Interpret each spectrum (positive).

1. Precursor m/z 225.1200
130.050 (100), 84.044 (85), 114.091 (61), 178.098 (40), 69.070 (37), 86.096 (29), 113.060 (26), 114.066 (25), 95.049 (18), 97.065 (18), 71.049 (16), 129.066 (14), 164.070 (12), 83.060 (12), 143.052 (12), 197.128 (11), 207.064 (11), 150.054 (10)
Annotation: Low-mass fragments fit 130.050 C5H8NO3+, 114.091 C6H12NO+, 113.060 C6H9O2+, 97.065 C6H9O+, 86.096 C5H12N+, 84.044 C4H6NO+, 71.049 C4H7O+, 69.070 C5H9+. No confident formula. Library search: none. Eluted at 109 s.

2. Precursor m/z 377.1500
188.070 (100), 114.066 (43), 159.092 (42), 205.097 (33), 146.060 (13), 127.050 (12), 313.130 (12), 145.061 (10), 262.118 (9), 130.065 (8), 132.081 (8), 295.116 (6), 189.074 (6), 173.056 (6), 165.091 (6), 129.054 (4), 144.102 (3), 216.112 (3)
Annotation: Low-mass fragments fit 159.092 C10H11N2+, 145.061 C5H9N2O3+, 132.081 C9H10N+, 130.065 C9H8N+, 127.050 C5H7N2O2+, 114.066 C4H8N3O+. No confident formula. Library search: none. Eluted at 119 s.

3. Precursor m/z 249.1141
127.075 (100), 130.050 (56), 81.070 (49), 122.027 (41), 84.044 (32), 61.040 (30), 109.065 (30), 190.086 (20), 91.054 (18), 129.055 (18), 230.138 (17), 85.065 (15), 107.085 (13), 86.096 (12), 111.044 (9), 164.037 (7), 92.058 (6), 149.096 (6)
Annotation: Low-mass fragments fit 129.055 C6H9O3+, 127.075 C7H11O2+, 107.085 C8H11+, 91.054 C7H7+, 85.065 C5H9O+, 81.070 C6H9+. No confident formula. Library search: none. Eluted at 109 s.

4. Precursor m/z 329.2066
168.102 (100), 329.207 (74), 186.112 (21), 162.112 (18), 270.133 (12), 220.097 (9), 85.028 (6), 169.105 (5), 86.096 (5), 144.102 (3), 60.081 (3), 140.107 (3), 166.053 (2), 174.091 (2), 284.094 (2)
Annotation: Precursor loses C3H9N to 270.133. Main product ions: 186.112 C9H16NO3+, 168.102 C9H14NO2+, 162.112 C7H16NO3+. Likely formula C16H28N2O5 ([M+H]+, ion C16H29N2O5+). (p = 0.82). Eluted at 118 s.
Candidates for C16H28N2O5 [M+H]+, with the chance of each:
- C[N+](C)(C)CC(CC(=O)[O-])OC(=O)CCC(=O)N1CCCCC1 (in silico), p=0.18
- not listed, p=0.82

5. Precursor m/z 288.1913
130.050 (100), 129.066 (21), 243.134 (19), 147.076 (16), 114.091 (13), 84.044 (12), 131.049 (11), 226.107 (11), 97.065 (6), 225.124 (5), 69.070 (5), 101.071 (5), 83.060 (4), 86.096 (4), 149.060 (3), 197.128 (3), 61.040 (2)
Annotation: Precursor loses C2H7N to 243.134. Probably FA 8:1 amide of glutamine, C13H22N2O4, as [M+NH4]+. (p = 0.80). Eluted at 110 s.

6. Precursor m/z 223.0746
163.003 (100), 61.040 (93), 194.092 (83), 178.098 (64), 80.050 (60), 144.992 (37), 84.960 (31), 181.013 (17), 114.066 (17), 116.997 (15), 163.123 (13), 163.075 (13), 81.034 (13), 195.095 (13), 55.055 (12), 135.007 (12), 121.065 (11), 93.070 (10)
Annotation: Tentative composition C7H15N2O4S+. This scan alone may not settle the call. Eluted at 113 s.

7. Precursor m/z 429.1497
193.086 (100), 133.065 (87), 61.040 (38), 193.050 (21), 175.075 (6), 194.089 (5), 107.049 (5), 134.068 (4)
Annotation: Tentative formulas, best first: C18H25N2O10+, score 0.76. If right, neutral C18H24N2O10, [M+H]+. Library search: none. Eluted at 116 s.

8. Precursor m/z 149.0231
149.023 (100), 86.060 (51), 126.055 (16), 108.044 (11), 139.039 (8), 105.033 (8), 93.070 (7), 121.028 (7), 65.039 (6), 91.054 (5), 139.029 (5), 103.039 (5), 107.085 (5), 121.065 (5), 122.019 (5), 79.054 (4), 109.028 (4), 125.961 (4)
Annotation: Precursor loses CO to 121.028, CO2 to 105.033. Tentative composition C8H5O3+. Eluted at 118 s.

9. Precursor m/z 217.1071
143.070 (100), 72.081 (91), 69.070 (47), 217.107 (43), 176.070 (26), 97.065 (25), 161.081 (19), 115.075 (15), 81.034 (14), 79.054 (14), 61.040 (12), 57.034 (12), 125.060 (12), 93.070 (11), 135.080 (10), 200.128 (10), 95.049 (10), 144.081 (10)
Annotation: Tentative composition C10H17O5+. (p = 0.81). Eluted at 117 s.

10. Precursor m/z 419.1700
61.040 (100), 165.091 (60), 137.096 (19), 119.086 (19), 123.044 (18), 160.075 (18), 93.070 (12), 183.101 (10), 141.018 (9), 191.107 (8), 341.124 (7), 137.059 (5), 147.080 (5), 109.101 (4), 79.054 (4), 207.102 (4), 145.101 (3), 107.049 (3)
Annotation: Low-mass fragments fit 137.096 C9H13O+, 123.044 C7H7O2+, 119.086 C9H11+, 93.070 C7H9+. No confident formula. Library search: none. Eluted at 112 s.

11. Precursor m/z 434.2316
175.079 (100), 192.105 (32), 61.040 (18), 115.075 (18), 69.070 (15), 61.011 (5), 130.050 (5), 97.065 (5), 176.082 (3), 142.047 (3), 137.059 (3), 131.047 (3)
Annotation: Tentative formulas, best first: C19H36N3O6S+, score 0.60. If right, neutral C19H35N3O6S, [M+H]+. Assuming C19H36N3O6S+: peaks explained: 192.105 C8H18NO2S+, 175.079 C8H15O2S+, 115.075 C6H11O2+. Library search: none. Eluted at 110 s.

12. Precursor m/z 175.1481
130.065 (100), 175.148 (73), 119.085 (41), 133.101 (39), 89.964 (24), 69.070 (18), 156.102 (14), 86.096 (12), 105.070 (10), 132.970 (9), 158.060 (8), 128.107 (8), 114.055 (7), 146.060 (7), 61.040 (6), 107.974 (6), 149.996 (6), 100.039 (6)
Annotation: Precursor loses C3H6 to 133.101, C4H8 to 119.085. Low-mass fragments fit 133.101 C10H13+, 119.085 C9H11+, 105.070 C8H9+, 69.070 C5H9+. No confident formula. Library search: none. Eluted at 120 s.

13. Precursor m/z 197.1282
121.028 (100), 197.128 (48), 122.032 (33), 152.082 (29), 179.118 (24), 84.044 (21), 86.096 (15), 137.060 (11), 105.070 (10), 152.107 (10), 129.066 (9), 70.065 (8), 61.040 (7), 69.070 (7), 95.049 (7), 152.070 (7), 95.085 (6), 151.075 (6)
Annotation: Precursor loses H2O to 179.118. Main product ions: 179.118 C10H15N2O+, 137.060 C8H9O2+, 86.096 C5H12N+, 84.044 C4H6NO+. Tentative composition C10H17N2O2+. May be an in-source fragment. Eluted at 116 s.

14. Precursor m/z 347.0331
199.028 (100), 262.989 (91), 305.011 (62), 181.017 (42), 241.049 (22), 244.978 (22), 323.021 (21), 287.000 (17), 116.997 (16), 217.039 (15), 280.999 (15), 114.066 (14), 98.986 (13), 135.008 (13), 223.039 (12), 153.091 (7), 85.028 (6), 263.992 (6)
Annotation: Low-mass fragments fit 114.066 C4H8N3O+, 85.028 C4H5O2+. No confident formula. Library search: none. Eluted at 111 s.

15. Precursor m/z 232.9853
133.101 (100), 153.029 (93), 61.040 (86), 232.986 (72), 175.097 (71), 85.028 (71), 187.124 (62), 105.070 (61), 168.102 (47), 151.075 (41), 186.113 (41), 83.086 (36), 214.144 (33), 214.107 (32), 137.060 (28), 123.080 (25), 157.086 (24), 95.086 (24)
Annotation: Precursor loses SO3 to 153.029. Low-mass fragments fit 85.028 C4H5O2+. No confident formula. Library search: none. Eluted at 115 s.

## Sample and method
Source: Homo sapiens
Instrument: Q Exactive
Preparation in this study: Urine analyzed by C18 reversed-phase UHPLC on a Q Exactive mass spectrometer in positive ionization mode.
Sample: clinical group: type 1 diabetes; material: urine; method: C18 RP-UHPLC positive mode, Q Exactive
Title: SEED Grants - - Urine
Tags: GNPS, Urine, SEED Grants, Metabolomics
Repository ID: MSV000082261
